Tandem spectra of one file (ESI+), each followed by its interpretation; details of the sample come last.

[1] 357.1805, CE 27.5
peak 84.045 / 24 = C4H6NO+
peak 93.070 / 9 = C7H9+
peak 103.054 / 7 = C8H7+
peak 107.049 / 23 = C7H7O+
peak 112.039 / 11 = C5H6NO2+
peak 121.065 / 68 = C8H9O+
peak 130.065 / 8 = C9H8N+
peak 144.065 / 88 = C6H10NO3+
peak 158.097 / 18 = C11H12N+ (loss of C9H13NO4)
peak 160.075 / 7 = C10H10NO+ (loss of C10H15NO3)
peak 168.081 / 6 = C12H10N+ (loss of C8H15NO4)
peak 173.084 / 8
peak 174.092 / 9 = C11H12NO+ (loss of C9H13NO3)
peak 186.091 / 32 = C12H12NO+ (loss of C8H13NO3)
peak 252.140 / 9
peak 280.133 / 100 = C18H18NO2+ (loss of C2H7NO2)
peak 340.154 / 84 = C20H22NO4+ (loss of NH3)
peak 357.179 / 25 = C20H25N2O4+ precursor
Call: Tentative composition C20H25N2O4+. (p = 0.76).

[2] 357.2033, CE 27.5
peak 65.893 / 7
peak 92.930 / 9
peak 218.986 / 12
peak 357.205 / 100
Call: Tentative composition C20H30NaO4+.

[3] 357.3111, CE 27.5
peak 56.050 / 3
peak 56.965 / 2
peak 84.081 / 100 = C5H10N+
peak 95.086 / 3
peak 107.050 / 7 = C7H7O+
peak 129.102 / 2
peak 130.086 / 7 = C6H12NO2+
peak 137.060 / 3
peak 147.114 / 3
peak 248.856 / 2
peak 294.280 / 5 = C19H36NO+ (loss of CH5NO2)
peak 327.144 / 2
peak 357.309 / 10 = C20H41N2O3+ precursor
Call: Likely formula C20H40N2O3 ([M+H]+, ion C20H41N2O3+). (p = 0.97).
Chance of each structure for C20H40N2O3 [M+H]+: N6-myristoyl lysine, CCCCCCCCCCCCCC(=O)NCCCCC(N)C(=O)O: 0.13 | Lys-C14:0, CCCCCCCCCCCCCC(=O)NC(CCCCN)C(=O)O: 0.13 | something else: 0.74

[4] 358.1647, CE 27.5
peak 55.019 / 36 = C3H3O+
peak 71.050 / 8 = C4H7O+
peak 106.066 / 11 = C7H8N+
peak 107.050 / 74 = C7H7O+
peak 107.074 / 16 = C7H9N+•
peak 120.081 / 9 = C8H10N+
peak 121.065 / 55 = C8H9O+
peak 144.082 / 10 = C10H10N+
peak 158.097 / 9 = C11H12N+
peak 159.104 / 9 = C11H13N+•
peak 214.121 / 7
peak 240.739 / 8
peak 252.138 / 17 = C17H18NO+ (loss of C3H6O4)
peak 266.154 / 13 = C18H20NO+ (loss of C2H4O4)
peak 294.148 / 52
peak 312.159 / 83
peak 340.155 / 31 = C20H22NO4+ (loss of H2O)
peak 358.165 / 100 = C20H24NO5+ precursor
Call: The ion is C20H24NO5+. (p = 1.00).

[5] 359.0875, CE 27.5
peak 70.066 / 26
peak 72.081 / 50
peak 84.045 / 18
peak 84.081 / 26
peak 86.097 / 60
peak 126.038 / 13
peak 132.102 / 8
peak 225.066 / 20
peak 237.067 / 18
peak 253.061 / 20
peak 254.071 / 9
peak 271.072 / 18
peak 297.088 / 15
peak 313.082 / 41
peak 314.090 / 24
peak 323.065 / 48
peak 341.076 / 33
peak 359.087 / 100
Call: Low-mass fragments fit 132.102 C6H14NO2+, 86.097 C5H12N+, 84.081 C5H10N+, 84.045 C4H6NO+, 72.081 C4H10N+. Possible markers: 86.097 (leucine or isoleucine immonium), 84.081 (lysine or pipecolate immonium), 84.045 (glutamate or glutamine fragment). No confident formula. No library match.

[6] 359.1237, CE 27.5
peak 65.039 / 8 = C5H5+
peak 84.045 / 10 = C4H6NO+
peak 100.112 / 13
peak 116.050 / 8 = C8H6N+
peak 134.060 / 60 = C8H8NO+
peak 136.076 / 19 = C8H10NO+
peak 144.044 / 12 = C9H6NO+
peak 146.060 / 35 = C9H8NO+
peak 148.039 / 46 = C8H6NO2+
peak 162.055 / 7 = C9H8NO2+ (loss of C9H11NO4)
peak 164.071 / 77 = C9H10NO2+ (loss of C9H9NO4)
peak 166.050 / 15 = C8H8NO3+ (loss of C10H11NO3)
peak 172.039 / 27 = C10H6NO2+ (loss of C8H13NO4)
peak 190.050 / 100 = C10H8NO3+ (loss of C8H11NO3)
peak 229.154 / 10
peak 255.114 / 6 = C15H15N2O2+ (loss of C3H4O4)
peak 297.123 / 11
peak 299.103 / 21 = C16H15N2O4+ (loss of C2H4O2)
Call: Tentative composition C18H19N2O6+. (p = 0.61).

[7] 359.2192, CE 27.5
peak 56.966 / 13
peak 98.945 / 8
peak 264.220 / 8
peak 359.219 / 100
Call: Tentative composition C20H32NaO4+.

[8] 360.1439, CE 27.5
peak 84.045 / 12 = C4H6NO+
peak 91.055 / 4 = C7H7+
peak 107.049 / 7 = C7H7O+
peak 121.065 / 12 = C8H9O+
peak 132.081 / 8 = C9H10N+
peak 137.047 / 6 = C7H7NO2+•
peak 147.044 / 8 = C9H7O2+
peak 149.059 / 8 = C9H9O2+
peak 162.055 / 5 = C9H8NO2+ (loss of C10H14O4)
peak 193.073 / 13 = C10H11NO3+•
peak 195.089 / 9 = C10H13NO3+•
peak 208.097 / 15 = C11H14NO3+ (loss of C8H8O3)
peak 226.122 / 18 = C15H16NO+ (loss of C4H6O5)
peak 266.082 / 5 = C16H12NO3+ (loss of C3H10O3)
peak 314.139 / 4 = C18H20NO4+ (loss of CH2O2)
peak 324.123 / 10
peak 342.133 / 40
peak 360.144 / 100 = C19H22NO6+ precursor
Call: Likely formula C19H21NO6 ([M+H]+, ion C19H22NO6+). (p = 0.92).
Chance of each structure for C19H21NO6 [M+H]+: COC(=O)c1cc(C(O)CNCC2COc3ccccc3O2)ccc1O: 0.21 | CC(NCC(O)c1ccc(O)c(C(=O)O)c1)C1COc2ccccc2O1: 0.03 | something else: 0.76

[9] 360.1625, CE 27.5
peak 91.055 / 5 = C7H7+
peak 93.070 / 7 = C7H9+
peak 103.055 / 5 = C8H7+
peak 104.050 / 7 = C7H6N+
peak 105.070 / 4 = C8H9+
peak 107.050 / 24 = C7H7O+
peak 117.058 / 9
peak 119.073 / 14 = C8H9N+•
peak 120.081 / 6 = C8H10N+
peak 121.065 / 44 = C8H9O+
peak 130.065 / 6 = C9H8N+
peak 132.081 / 36 = C9H10N+
peak 158.096 / 9 = C11H12N+
peak 224.106 / 9
peak 226.123 / 100 = C15H16NO+ (loss of C5H10O2S)
peak 252.138 / 18 = C17H18NO+ (loss of C3H8O2S)
peak 270.148 / 6
peak 298.143 / 26
Call: Tentative composition C20H26NO3S+. (p = 0.68).

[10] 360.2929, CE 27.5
peak 50.957 / 5
peak 57.070 / 24 = C4H9+
peak 58.066 / 7 = C3H8N+
peak 71.086 / 9 = C5H11+
peak 85.029 / 9 = C4H5O2+
peak 95.086 / 12 = C7H11+
peak 105.037 / 70 = C4H9OS+
peak 106.869 / 5
peak 122.064 / 35 = C4H12NOS+
peak 131.084 / 6
peak 207.204 / 6
peak 212.207 / 6
peak 222.015 / 6
peak 244.009 / 7
peak 296.294 / 100
Call: Likely formula C20H41NO2S ([M+H]+, ion C20H42NO2S+). (p = 0.92).
Chance of each structure for C20H41NO2S [M+H]+: CCCCCCCCCCCCCCCC(=O)NCCCS(C)=O (in silico): 0.14 | something else: 0.86

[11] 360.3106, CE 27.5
peak 55.055 / 15 = C4H7+
peak 57.071 / 11 = C4H9+
peak 60.045 / 100 = C2H6NO+
peak 67.055 / 15 = C5H7+
peak 69.071 / 23 = C5H9+
peak 71.086 / 11 = C5H11+
peak 81.071 / 19 = C6H9+
peak 85.029 / 18 = C4H5O2+
peak 86.061 / 14 = C4H8NO+
peak 93.071 / 16 = C7H9+
peak 95.086 / 16 = C7H11+
peak 139.034 / 11
peak 217.230 / 16
peak 264.270 / 38
peak 268.991 / 12
peak 282.280 / 38 = C18H36NO+ (loss of C2H6O3)
peak 324.291 / 14 = C20H38NO2+ (loss of 2 H2O)
peak 342.301 / 67 = C20H40NO3+ (loss of H2O)
Call: Probably Cer 20:0;O3, C20H41NO4, as [M+H]+. (p = 0.86).

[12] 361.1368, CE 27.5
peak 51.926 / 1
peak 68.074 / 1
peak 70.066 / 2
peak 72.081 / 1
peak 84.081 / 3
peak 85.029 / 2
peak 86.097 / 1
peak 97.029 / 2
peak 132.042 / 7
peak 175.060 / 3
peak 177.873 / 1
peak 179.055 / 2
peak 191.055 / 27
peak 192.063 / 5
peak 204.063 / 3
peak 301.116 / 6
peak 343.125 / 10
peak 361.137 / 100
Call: Mass differences fit C2H4O2 to 301.116. Low-mass fragments fit 97.029 C5H5O2+, 85.029 C4H5O2+, 84.081 C5H10N+, 72.081 C4H10N+. No confident formula. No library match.

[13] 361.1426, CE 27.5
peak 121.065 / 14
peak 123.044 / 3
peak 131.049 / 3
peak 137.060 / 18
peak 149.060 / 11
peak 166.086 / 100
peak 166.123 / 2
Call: Tentative formulas, best first: C15H25N2O6S+ 0.68; C18H22ClN4O2+ 0.18. If right, neutral C15H24N2O6S, [M+H]+. Assuming C15H25N2O6S+: fragments: 166.086 C9H12NO2+, 149.060 C9H9O2+, 137.060 C8H9O2+, 121.065 C8H9O+. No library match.

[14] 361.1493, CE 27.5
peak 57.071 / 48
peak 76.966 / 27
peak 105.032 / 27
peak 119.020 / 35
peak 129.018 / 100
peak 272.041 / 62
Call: Tentative composition C16H25O9+.

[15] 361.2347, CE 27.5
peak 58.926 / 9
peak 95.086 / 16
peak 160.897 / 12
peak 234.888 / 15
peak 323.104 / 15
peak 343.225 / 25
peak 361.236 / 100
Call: Tentative composition C20H34NaO4+.

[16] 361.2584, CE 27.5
peak 55.055 / 26 = C4H7+
peak 57.034 / 63 = C3H5O+
peak 57.071 / 24 = C4H9+
peak 67.055 / 59 = C5H7+
peak 69.071 / 38 = C5H9+
peak 71.050 / 32 = C4H7O+
peak 75.045 / 26 = C3H7O2+
peak 79.055 / 20 = C6H7+
peak 81.070 / 93 = C6H9+
peak 83.086 / 27 = C6H11+
peak 93.070 / 36 = C7H9+
peak 95.086 / 73 = C7H11+
peak 103.039 / 21 = C4H7O3+
peak 109.101 / 36 = C8H13+
peak 121.101 / 34 = C9H13+
peak 135.117 / 22 = C10H15+
peak 205.196 / 21
peak 241.216 / 100 = C15H29O2+ (loss of C4H8O4)
Call: Likely formula C19H36O6 ([M+H]+, ion C19H37O6+). (p = 0.90).

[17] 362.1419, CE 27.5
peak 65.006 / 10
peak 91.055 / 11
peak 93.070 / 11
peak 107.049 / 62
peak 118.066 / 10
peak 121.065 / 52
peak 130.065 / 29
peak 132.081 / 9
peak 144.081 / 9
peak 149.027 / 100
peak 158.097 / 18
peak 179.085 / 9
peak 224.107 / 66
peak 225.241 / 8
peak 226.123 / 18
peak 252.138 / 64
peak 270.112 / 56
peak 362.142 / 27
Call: Low-mass fragments fit 158.097 C11H12N+, 144.081 C10H10N+, 132.081 C9H10N+, 130.065 C9H8N+, 121.065 C8H9O+, 118.066 C8H8N+, 107.049 C7H7O+, 93.070 C7H9+, 91.055 C7H7+. Possible markers: 130.065 (indole methylene). No confident formula. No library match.

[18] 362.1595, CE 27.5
peak 70.066 / 11 = C4H8N+
peak 72.082 / 4 = C4H10N+
peak 84.045 / 7 = C4H6NO+
peak 84.081 / 7 = C5H10N+
peak 85.029 / 3
peak 86.097 / 8 = C5H12N+
peak 91.055 / 5 = C7H7+
peak 107.049 / 100 = C7H7O+
peak 121.065 / 5 = C8H9O+
peak 136.076 / 4
peak 146.097 / 5 = C10H12N+
peak 148.061 / 4
peak 174.092 / 8 = C11H12NO+ (loss of C8H12O5)
peak 192.103 / 4 = C11H14NO2+ (loss of C8H10O4)
peak 210.112 / 5 = C11H16NO3+ (loss of C8H8O3)
peak 236.150 / 4
peak 256.118 / 11 = C12H18NO5+ (loss of C7H6O)
peak 362.159 / 56 = C19H24NO6+ precursor
Call: Tentative composition C19H24NO6+. (p = 0.83).

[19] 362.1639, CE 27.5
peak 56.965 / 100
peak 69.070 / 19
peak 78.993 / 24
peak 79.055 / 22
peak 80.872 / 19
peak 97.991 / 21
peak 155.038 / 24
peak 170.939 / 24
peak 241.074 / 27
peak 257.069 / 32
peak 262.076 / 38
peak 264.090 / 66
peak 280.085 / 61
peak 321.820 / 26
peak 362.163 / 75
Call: Low-mass fragments fit 79.055 C6H7+, 69.070 C5H9+. No confident formula. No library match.

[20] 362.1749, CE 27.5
peak 91.055 / 13 = C7H7+
peak 93.070 / 14 = C7H9+
peak 103.055 / 46 = C8H7+
peak 105.070 / 13 = C8H9+
peak 107.049 / 66 = C7H7O+
peak 107.073 / 14 = C7H9N+•
peak 118.065 / 11 = C8H8N+
peak 121.065 / 54 = C8H9O+
peak 130.065 / 9 = C9H8N+
peak 131.050 / 13 = C9H7O+
peak 132.081 / 8 = C9H10N+
peak 144.081 / 10 = C10H10N+
peak 194.096 / 7 = C14H12N+ (loss of C9H12O3)
peak 208.112 / 8 = C15H14N+ (loss of C8H10O3)
peak 209.121 / 7
peak 222.127 / 20
peak 316.169 / 100
peak 362.175 / 45 = C23H24NO3+ precursor
Call: Likely formula C23H23NO3 ([M+H]+, ion C23H24NO3+). (p = 0.94).

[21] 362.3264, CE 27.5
peak 57.071 / 8 = C4H9+
peak 70.066 / 28 = C4H8N+
peak 71.086 / 4 = C5H11+
peak 84.081 / 3 = C5H10N+
peak 88.076 / 23 = C4H10NO+
peak 102.092 / 3 = C5H12NO+
peak 114.091 / 11 = C6H12NO+
peak 117.057 / 3
peak 118.086 / 3 = C5H12NO2+
peak 121.065 / 10 = C8H9O+
peak 132.081 / 10
peak 132.102 / 40 = C6H14NO2+
peak 176.128 / 6 = C8H18NO3+ (loss of C12H26O)
peak 194.139 / 8 = C8H20NO4+ (loss of C12H24)
peak 226.122 / 17
peak 256.264 / 6 = C16H34NO+ (loss of C4H10O3)
peak 274.273 / 4
peak 362.326 / 100 = C20H44NO4+ precursor
Call: Likely formula C20H44NO4 ([M]+, ion C20H44NO4+). (p = 0.90).
Chance of each structure for C20H44NO4 [M]+: CCCCCCCCCCCC[N+](CCO)(CCO)CCOCCO (in silico): 0.19 | something else: 0.81

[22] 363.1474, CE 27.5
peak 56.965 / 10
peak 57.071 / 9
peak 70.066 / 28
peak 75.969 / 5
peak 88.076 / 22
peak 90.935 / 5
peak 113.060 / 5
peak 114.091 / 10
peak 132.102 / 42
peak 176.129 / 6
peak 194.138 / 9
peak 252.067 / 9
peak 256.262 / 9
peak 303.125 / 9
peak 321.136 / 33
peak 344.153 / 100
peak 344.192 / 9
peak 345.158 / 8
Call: Low-mass fragments fit 132.102 C6H14NO2+, 114.091 C6H12NO+, 88.076 C4H10NO+. No confident formula. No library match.

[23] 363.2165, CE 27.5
peak 55.019 / 38 = C3H3O+
peak 67.055 / 62 = C5H7+
peak 79.055 / 40 = C6H7+
peak 81.070 / 100 = C6H9+
peak 91.055 / 62 = C7H7+
peak 93.071 / 95 = C7H9+
peak 95.049 / 30 = C6H7O+
peak 95.086 / 36 = C7H11+
peak 105.070 / 43 = C8H9+
peak 107.086 / 56 = C8H11+
peak 111.044 / 56 = C6H7O2+
peak 123.081 / 37 = C8H11O+
peak 127.039 / 81 = C6H7O3+
peak 189.128 / 37 = C13H17O+ (loss of C8H14O4)
peak 197.118 / 63 = C11H17O3+ (loss of C10H14O2)
peak 235.134 / 30 = C14H19O3+ (loss of C7H12O2)
peak 253.143 / 87 = C14H21O4+ (loss of C7H10O)
peak 281.139 / 33 = C15H21O5+ (loss of C6H10)
Call: Likely formula C21H30O5 ([M+H]+, ion C21H31O5+). (p = 0.75).
Chance of each structure for C21H30O5 [M+H]+: Isohumulone, CC(C)=CCC(=O)C1(O)C(O)=C(C(=O)CC(C)C)C(=O)C1CC=C(C)C: 0.27 | CC(=CC=CC(C)C(O)C(C)c1cc(O)c(C)c(=O)o1)CC=CCCO: 0.03 | something else: 0.70

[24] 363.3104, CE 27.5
peak 57.071 / 57 = C4H9+
peak 64.909 / 5
peak 69.070 / 6 = C5H9+
peak 71.086 / 41 = C5H11+
peak 73.065 / 6 = C4H9O+
peak 74.925 / 5
peak 85.102 / 23 = C6H13+
peak 89.060 / 100
peak 107.071 / 5 = C4H11O3+
peak 130.086 / 31
peak 133.086 / 36
peak 177.112 / 8
peak 195.123 / 20 = C8H19O5+ (loss of C12H24)
Call: [M+H]+ of C20H42O5; probably 3,6,9,12-Tetraoxatetracosan-1-ol, CCCCCCCCCCCCOCCOCCOCCOCCO or a near isomer. (p = 0.88).
Chance of each structure for C20H42O5 [M+H]+: 3,6,9,12-Tetraoxatetracosan-1-ol, CCCCCCCCCCCCOCCOCCOCCOCCO: 0.88 | something else: 0.12

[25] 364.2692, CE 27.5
peak 55.055 / 8 = C4H7+
peak 60.045 / 100 = C2H6NO+
peak 69.071 / 12 = C5H9+
peak 70.066 / 19 = C4H8N+
peak 72.081 / 15 = C4H10N+
peak 81.071 / 15 = C6H9+
peak 84.045 / 22 = C4H6NO+
peak 86.097 / 26 = C5H12N+
peak 91.055 / 8 = C7H7+
peak 93.071 / 16 = C7H9+
peak 120.081 / 12 = C8H10N+
peak 130.050 / 9 = C5H8NO3+
peak 138.856 / 8
peak 151.852 / 9
peak 164.071 / 20 = C9H10NO2+
peak 235.112 / 11
peak 346.258 / 15
peak 364.270 / 46 = C18H38NO6+ precursor
Call: Tentative composition C18H38NO6+. (p = 0.87).
Chance of each structure for C18H37NO6 [M+H]+: OCCCC(O)CCCCCCCCC(O)C1NC(CO)C(O)C1O: 0.35 | COC1NC(C(O)CCCCCCCCC(O)CCCO)C(O)C1O: 0.08 | something else: 0.57

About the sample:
Species named by the depositors: Marchantia polymorpha
Acquired on: Q Exactive
Dataset: Reference metabolome of Marchantia polymorpha, several tissues, redundant spectra removed
